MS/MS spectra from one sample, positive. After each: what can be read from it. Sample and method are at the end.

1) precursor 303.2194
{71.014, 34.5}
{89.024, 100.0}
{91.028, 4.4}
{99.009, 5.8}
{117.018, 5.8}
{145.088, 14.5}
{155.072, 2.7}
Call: Likely formula C16H30O5 ([M+H]+, ion C16H31O5+). A better scan would help confirm this. Retention 446 s.
Structure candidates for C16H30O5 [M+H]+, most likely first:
- dibutyl 2-butoxybutanedioate, CCCCOC(=O)CC(OCCCC)C(=O)OCCCC, p=0.42
- bis(2-methylpropyl) 2-(2-methylpropoxy)butanedioate, CC(C)COC(=O)CC(OCC(C)C)C(=O)OCC(C)C, p=0.07
- other, p=0.51

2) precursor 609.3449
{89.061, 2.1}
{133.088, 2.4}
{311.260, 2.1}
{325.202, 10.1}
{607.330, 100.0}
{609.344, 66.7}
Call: Tentative composition C34H50NaO8+. Retention 446 s.

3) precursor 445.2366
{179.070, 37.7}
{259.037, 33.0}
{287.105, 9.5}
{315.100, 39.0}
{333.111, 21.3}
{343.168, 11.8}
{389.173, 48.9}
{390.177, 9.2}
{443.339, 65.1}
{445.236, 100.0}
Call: Mass differences fit C4H8 to 389.173. Tentative composition C20H39NaO7P+. A better scan would help confirm this. Retention 447 s.
Structure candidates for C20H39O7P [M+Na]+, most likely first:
- dibutyl 2-dibutoxyphosphorylbutanedioate, CCCCOC(=O)CC(C(=O)OCCCC)P(=O)(OCCCC)OCCCC, p=0.41
- other, p=0.59

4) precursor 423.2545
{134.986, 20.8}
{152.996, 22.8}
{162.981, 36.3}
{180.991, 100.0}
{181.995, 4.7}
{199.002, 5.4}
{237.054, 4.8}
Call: [M+H]+ of C20H39O7P; best candidate, uncertain: dibutyl 2-dibutoxyphosphorylbutanedioate, CCCCOC(=O)CC(C(=O)OCCCC)P(=O)(OCCCC)OCCCC. Retention 447 s.
Structure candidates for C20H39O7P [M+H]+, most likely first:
- dibutyl 2-dibutoxyphosphorylbutanedioate, CCCCOC(=O)CC(C(=O)OCCCC)P(=O)(OCCCC)OCCCC, p=0.64
- other, p=0.36

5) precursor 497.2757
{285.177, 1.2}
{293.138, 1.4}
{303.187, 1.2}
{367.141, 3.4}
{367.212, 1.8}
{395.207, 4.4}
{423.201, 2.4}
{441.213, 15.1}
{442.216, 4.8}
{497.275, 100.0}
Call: Mass differences fit C4H8 to 441.213. [M+Na]+ of C28H43O4P; best candidate, uncertain: bis(2,4-ditert-butylphenyl) hydrogen phosphate, CC(C)(C)c1ccc(OP(=O)(O)Oc2ccc(C(C)(C)C)cc2C(C)(C)C)c(C(C)(C)C)c1. Another ion of the same compound would help confirm this. Retention 461 s.

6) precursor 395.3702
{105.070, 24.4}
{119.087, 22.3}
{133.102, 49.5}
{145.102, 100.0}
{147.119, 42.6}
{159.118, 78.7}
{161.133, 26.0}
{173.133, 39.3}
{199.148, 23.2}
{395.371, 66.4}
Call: Likely formula C29H50O2 ([M+H-2H2O]+, ion C29H47+). Retention 463 s.

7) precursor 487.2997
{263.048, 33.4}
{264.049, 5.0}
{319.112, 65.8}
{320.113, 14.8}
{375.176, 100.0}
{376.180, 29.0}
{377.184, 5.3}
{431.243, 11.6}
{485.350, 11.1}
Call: [M+H]+ of C29H43O4P; best candidate, uncertain: CC(C)(C)c1cc2c(c(C(C)(C)C)c1)OP(=O)(O)Oc1c(cc(C(C)(C)C)cc1C(C)(C)C)C2. Retention 469 s.
Structure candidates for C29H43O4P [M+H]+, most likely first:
- CC(C)(C)c1cc2c(c(C(C)(C)C)c1)OP(=O)(O)Oc1c(cc(C(C)(C)C)cc1C(C)(C)C)C2, p=0.58
- other, p=0.42

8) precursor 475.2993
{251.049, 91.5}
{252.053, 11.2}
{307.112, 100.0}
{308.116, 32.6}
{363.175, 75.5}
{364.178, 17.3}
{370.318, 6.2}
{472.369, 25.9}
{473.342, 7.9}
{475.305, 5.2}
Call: Likely formula C28H43O4P ([M+H]+, ion C28H44O4P+). Retention 479 s.

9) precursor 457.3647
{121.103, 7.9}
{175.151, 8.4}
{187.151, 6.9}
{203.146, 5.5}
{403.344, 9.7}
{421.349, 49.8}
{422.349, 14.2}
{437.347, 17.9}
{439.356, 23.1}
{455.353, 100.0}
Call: Mass differences fit H2O to 439.356. Tentative composition C30H49O3+. A better scan would help confirm this. Retention 481 s.

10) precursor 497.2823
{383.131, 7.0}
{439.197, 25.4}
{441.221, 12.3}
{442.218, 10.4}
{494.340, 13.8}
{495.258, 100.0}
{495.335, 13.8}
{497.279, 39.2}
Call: Mass differences fit C4H8 to 441.221. Ion formula C28H43NaO4P+; adduct and structure open. Another ion of the same compound would help confirm this. Some main peaks are unassigned, so the spectrum may be mixed. Retention 481 s.

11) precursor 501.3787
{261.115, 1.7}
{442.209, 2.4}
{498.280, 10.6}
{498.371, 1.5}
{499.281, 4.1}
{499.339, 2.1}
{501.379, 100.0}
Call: Tentative composition C28H53O7+. Another ion of the same compound would help confirm this. Retention 484 s.

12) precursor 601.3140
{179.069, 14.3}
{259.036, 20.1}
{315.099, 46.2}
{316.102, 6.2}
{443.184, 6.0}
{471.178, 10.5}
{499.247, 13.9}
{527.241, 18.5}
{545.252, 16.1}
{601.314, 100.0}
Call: Mass differences fit C4H8 to 545.252. Likely formula C28H51O10P ([M+Na]+, ion C28H51NaO10P+). A better scan would help confirm this. Retention 492 s.

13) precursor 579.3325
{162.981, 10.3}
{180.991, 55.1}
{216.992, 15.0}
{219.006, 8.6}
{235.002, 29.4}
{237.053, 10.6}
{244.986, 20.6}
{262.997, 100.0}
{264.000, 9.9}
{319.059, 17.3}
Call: Likely formula C28H51O10P ([M+H]+, ion C28H52O10P+). A better scan would help confirm this. Retention 494 s.
Structure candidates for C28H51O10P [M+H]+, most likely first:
- CCCCOC(=O)CC(C(=O)OCCCC)P(=O)(OCCCC)C(CC(=O)OCCCC)C(=O)OCCCC (in silico), p=0.13
- other, p=0.87

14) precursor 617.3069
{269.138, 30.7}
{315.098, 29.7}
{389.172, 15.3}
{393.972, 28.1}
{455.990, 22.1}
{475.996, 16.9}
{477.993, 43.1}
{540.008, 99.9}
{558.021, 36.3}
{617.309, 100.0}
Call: Tentative composition C28H51NaO11P+. Some main peaks are unassigned, so the spectrum may be mixed. Retention 503 s.

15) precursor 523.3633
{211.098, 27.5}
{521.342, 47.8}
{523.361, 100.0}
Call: Ion formula C28H52NaO7+; adduct and structure open. A better scan would help confirm this. Retention 511 s.

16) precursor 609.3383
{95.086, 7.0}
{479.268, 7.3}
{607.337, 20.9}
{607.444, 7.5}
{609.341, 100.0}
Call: Likely siloxane background ion. A better scan would help confirm this. Retention 517 s.

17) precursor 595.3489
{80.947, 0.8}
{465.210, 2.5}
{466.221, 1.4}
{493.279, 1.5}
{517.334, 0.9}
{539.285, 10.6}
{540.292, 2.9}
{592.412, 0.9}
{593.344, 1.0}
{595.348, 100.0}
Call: Mass differences fit C4H8 to 539.285. Ranked ion formulas (unconfirmed): C32H51O10+ (70% of fragment height). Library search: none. Retention 528 s.

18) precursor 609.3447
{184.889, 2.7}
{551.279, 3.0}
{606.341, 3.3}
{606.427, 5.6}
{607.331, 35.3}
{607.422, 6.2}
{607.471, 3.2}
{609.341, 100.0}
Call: Likely siloxane background ion. A better scan would help confirm this. Retention 530 s.

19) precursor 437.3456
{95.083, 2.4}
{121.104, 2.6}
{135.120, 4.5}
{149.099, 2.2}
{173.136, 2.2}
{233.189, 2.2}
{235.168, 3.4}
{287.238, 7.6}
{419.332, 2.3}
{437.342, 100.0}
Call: Mass differences fit H2O to 419.332. Tentative composition C30H45O2+. Retention 533 s.

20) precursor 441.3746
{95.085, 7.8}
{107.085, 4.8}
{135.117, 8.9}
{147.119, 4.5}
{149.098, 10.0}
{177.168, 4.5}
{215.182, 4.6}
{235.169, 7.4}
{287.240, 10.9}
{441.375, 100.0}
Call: Likely formula C30H48O2 ([M+H]+, ion C30H49O2+). Retention 536 s.
Structure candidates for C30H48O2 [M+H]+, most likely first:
- 11-oxo-alpha-amyrin, CC1CCC2(C)CCC3(C)C(=CC(=O)C4C5(C)CCC(O)C(C)(C)C5CCC43C)C2C1C, p=0.22
- other, p=0.78

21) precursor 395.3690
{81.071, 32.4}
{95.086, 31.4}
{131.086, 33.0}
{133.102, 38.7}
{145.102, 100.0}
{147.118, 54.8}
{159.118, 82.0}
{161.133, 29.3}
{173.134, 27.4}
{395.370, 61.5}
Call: Tentative composition C29H47+. Retention 554 s.
Structure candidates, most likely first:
- Ikshusterol, CCC(CCC(C)C1CCC2C3C(O)C=C4CC(O)CCC4(C)C3CCC12C)C(C)C as [M+H-2H2O]+, p=0.19
- Stigmast-4-ene-3,6-diol, CCC(CCC(C)C1CCC2C3CC(O)C4=CC(O)CCC4(C)C3CCC12C)C(C)C as [M+H-2H2O]+, p=0.04
- CCC(CCC(C)C1CCC2C3C=CC4=CC=CCC4(C)C3CCC12C)C(C)C as [M+H]+, p=0.04
- other, p=0.73

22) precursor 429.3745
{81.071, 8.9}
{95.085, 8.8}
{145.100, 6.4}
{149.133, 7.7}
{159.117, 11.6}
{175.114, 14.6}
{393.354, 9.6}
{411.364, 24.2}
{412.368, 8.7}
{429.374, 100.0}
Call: Mass differences fit H2O to 411.364, 2 H2O to 393.354. Tentatively CCC(CCC(C)C1CCC2C3C(=O)C=C4CC(O)CCC4(C)C3CCC12C)C(C)C or a related isomer (C29H48O2, [M+H]+). Retention 564 s.
Structure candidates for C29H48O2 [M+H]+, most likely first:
- CCC(CCC(C)C1CCC2C3C(=O)C=C4CC(O)CCC4(C)C3CCC12C)C(C)C, p=0.24
- 6alpha-hydroxystigmast-4-en-3-one, CCC(CCC(C)C1CCC2C3CC(O)C4=CC(=O)CCC4(C)C3CCC12C)C(C)C, p=0.10
- CCC(CCC(C)C1CCC2C3C(C=O)=C4CC(O)CCC4(C)C3CCC12C)C(C)C, p=0.05
- other, p=0.61

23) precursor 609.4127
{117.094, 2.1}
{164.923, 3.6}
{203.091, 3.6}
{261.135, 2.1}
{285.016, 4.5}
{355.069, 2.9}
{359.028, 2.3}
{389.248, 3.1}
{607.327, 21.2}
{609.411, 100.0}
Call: Likely siloxane background ion. A better scan would help confirm this. Retention 629 s.

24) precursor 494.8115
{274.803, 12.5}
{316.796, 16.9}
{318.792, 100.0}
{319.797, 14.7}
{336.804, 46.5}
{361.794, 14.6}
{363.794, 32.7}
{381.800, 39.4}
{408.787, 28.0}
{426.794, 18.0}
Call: Likely inorganic or metal-containing ion. Retention 630 s.

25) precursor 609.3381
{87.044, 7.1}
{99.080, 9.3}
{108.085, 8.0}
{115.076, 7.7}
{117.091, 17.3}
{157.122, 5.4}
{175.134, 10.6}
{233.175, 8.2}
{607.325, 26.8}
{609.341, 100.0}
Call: Low-mass fragments fit 87.044 C4H7O2+. No formula scored well. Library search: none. Retention 650 s.

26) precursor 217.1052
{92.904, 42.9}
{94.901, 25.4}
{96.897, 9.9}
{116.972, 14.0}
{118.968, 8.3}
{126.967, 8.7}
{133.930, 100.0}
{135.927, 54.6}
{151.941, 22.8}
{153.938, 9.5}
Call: Likely inorganic or metal-containing ion. Retention 660 s.

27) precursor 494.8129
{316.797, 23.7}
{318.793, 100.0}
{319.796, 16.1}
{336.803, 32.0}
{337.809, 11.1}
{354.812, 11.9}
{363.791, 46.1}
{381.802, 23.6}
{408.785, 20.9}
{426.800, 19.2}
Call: Likely inorganic or metal-containing ion. Retention 667 s.

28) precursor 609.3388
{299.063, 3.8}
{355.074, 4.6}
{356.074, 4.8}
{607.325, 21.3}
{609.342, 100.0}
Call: Tentative composition C34H50NaO8+. A better scan would help confirm this. Retention 675 s.

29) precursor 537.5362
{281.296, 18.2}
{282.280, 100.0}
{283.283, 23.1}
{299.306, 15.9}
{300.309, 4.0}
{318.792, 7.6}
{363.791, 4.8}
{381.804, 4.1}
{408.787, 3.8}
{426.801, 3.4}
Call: Tentatively N-[2-(hexadecanoylamino)ethyl]hexadecanamide, CCCCCCCCCCCCCCCC(=O)NCCNC(=O)CCCCCCCCCCCCCCC or a related isomer (C34H68N2O2, [M+H]+). Retention 682 s.
Structure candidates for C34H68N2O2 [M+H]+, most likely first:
- N-[2-(hexadecanoylamino)ethyl]hexadecanamide, CCCCCCCCCCCCCCCC(=O)NCCNC(=O)CCCCCCCCCCCCCCC, p=0.66
- other, p=0.34

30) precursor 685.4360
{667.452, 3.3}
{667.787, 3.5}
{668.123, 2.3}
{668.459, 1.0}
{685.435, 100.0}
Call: Tentative composition C42H63NaO4P+. Another ion of the same compound would help confirm this. Retention 685 s.

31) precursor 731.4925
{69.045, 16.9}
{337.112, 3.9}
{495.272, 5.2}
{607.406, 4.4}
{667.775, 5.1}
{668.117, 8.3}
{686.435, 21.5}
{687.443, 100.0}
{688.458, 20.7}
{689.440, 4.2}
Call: Mass differences fit C2H7N to 686.435. Low-mass fragments fit 69.045 C3H5N2+. No formula scored well. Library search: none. Retention 686 s.

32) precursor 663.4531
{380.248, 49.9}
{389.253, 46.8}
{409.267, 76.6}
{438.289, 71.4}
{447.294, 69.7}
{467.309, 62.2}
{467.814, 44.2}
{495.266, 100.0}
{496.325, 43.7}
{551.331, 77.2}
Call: Ion formula C42H64O4P+; adduct and structure open. A better scan would help confirm this. Retention 687 s.
Structure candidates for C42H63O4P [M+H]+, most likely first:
- Tris(2,4-di-tert-butylphenyl)phosphate, CC(C)(C)c1ccc(OP(=O)(Oc2ccc(C(C)(C)C)cc2C(C)(C)C)Oc2ccc(C(C)(C)C)cc2C(C)(C)C)c(C(C)(C)C)c1, p=0.16
- tris(2,6-ditert-butylphenyl) phosphate, CC(C)(C)c1cccc(C(C)(C)C)c1OP(=O)(Oc1c(C(C)(C)C)cccc1C(C)(C)C)Oc1c(C(C)(C)C)cccc1C(C)(C)C, p=0.07
- tris(2,5-ditert-butylphenyl) phosphate, CC(C)(C)c1ccc(C(C)(C)C)c(OP(=O)(Oc2cc(C(C)(C)C)ccc2C(C)(C)C)Oc2cc(C(C)(C)C)ccc2C(C)(C)C)c1, p=0.03
- other, p=0.74

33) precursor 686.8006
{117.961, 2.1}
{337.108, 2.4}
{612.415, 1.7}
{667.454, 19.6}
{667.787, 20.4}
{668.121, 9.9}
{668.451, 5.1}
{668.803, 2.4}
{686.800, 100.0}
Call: Likely inorganic or metal-containing ion. A better scan would help confirm this. Retention 690 s.

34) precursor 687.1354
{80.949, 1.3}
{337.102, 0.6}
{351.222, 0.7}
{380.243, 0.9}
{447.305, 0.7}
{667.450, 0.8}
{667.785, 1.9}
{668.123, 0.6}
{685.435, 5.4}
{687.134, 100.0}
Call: Likely inorganic or metal-containing ion. A better scan would help confirm this. Retention 695 s.

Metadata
Organism or sample type: Homo sapiens
Mass spectrometer: maXis
Treatment: before probiotic supplement
Clinical group: pregnant
Method: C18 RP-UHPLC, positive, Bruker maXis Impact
Material: rectal swab
Dataset: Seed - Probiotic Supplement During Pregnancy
